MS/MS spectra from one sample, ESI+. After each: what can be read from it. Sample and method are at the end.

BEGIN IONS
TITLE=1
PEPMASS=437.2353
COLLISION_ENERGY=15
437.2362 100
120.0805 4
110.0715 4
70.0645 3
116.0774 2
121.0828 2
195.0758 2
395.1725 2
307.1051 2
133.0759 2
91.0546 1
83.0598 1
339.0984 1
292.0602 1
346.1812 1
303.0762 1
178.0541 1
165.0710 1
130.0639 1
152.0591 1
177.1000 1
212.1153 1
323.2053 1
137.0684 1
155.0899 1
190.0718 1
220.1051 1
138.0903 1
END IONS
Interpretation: No formula scored well. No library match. It comes off at 2.5 min.

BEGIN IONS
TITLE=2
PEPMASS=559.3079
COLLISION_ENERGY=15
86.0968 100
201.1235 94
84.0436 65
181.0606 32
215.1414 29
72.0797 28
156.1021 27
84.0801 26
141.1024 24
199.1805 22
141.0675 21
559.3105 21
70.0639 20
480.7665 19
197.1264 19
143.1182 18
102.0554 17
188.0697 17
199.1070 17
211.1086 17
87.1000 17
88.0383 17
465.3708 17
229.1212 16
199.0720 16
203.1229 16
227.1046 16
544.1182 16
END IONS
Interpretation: No formula scored well. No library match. The spectrum may be mixed. It comes off at 2.5 min.

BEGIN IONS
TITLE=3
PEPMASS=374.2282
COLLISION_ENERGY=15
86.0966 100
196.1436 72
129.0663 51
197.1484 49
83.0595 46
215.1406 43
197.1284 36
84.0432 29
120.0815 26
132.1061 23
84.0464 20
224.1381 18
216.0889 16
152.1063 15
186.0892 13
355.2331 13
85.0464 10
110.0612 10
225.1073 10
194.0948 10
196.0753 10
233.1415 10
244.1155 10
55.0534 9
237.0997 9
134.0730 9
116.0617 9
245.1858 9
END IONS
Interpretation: Formula candidates: C17H32N3O6+ (74% of fragment height). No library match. It comes off at 2.5 min.

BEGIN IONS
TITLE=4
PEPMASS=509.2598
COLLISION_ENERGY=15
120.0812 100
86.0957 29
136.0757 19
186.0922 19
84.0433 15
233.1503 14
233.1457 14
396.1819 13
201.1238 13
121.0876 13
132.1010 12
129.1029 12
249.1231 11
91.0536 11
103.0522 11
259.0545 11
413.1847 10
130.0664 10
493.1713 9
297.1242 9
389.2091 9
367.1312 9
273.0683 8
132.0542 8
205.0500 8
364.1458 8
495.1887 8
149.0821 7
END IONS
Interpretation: No formula scored well. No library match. It comes off at 2.5 min.

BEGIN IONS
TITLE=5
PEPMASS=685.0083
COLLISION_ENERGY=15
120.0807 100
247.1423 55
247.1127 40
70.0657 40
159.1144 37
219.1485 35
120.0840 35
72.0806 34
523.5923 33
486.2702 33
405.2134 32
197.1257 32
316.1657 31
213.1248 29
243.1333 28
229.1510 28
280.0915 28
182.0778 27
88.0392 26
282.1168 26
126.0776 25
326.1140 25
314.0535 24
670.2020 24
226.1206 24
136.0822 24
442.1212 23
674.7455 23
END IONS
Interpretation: No formula scored well. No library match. The spectrum may be mixed. It comes off at 2.6 min.

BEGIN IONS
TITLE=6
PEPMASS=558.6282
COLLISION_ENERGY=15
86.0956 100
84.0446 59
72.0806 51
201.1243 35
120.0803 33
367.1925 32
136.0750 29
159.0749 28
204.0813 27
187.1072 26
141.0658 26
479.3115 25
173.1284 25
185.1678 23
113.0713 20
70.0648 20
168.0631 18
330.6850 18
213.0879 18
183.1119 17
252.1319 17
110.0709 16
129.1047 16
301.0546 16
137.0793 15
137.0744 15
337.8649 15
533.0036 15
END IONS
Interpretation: No formula scored well. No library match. The spectrum may be mixed. It comes off at 2.6 min.

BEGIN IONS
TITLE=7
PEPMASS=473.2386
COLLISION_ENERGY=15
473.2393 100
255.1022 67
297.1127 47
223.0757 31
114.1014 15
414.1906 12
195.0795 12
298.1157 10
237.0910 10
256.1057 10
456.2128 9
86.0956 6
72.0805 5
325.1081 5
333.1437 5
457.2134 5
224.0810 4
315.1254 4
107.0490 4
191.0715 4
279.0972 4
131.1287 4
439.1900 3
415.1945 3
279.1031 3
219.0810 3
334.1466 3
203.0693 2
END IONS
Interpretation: Neutral losses: NH3 to 456.2128. Formula candidates: C24H33N4O6+ (97% of fragment height); C21H37N4O6S+ (97% of fragment height). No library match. It comes off at 2.7 min.

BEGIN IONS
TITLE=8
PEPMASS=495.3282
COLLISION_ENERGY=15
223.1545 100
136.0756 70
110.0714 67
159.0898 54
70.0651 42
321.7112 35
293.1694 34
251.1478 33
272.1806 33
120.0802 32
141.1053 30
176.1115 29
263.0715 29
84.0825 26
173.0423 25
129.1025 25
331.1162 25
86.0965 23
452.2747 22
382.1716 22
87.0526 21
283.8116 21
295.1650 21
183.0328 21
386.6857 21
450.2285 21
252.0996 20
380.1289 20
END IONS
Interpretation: No formula scored well. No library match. The spectrum may be mixed. It comes off at 2.7 min.

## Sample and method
Mass spectrometer: Waters SYNAPT G2-S
